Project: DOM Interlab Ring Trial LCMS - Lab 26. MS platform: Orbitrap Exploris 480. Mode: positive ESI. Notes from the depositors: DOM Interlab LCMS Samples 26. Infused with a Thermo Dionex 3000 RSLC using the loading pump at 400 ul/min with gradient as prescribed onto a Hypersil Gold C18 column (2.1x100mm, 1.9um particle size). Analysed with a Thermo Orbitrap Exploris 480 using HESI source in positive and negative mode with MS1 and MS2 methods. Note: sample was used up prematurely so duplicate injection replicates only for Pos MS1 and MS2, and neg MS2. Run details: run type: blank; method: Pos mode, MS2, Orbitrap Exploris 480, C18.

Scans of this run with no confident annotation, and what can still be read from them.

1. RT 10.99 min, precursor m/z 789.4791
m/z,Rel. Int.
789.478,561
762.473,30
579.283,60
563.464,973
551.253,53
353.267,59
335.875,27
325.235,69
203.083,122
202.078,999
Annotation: Probably SQDG 30:0, C39H74O12S, as [M+Na]+. Another ion of the same compound would help confirm this. Estimated probability 0.80.
Peak assignments: 789.478 precursor; 579.283 C27H47O11S+; 563.464 C33H64NaO5+; 551.253 C25H43O11S+; 353.267 C19H38NaO4+; 325.235 C17H34NaO4+

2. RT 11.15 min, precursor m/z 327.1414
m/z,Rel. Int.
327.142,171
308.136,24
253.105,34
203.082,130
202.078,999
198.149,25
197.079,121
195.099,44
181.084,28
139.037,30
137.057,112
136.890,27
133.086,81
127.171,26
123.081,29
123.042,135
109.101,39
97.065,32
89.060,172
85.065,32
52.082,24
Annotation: Tentative composition C14H24NaO7+.

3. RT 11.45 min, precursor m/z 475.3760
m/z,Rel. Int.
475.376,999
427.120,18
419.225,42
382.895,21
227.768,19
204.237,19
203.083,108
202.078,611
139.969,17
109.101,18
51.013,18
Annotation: Formula candidates: C28H52NaO4+, score 0.08.
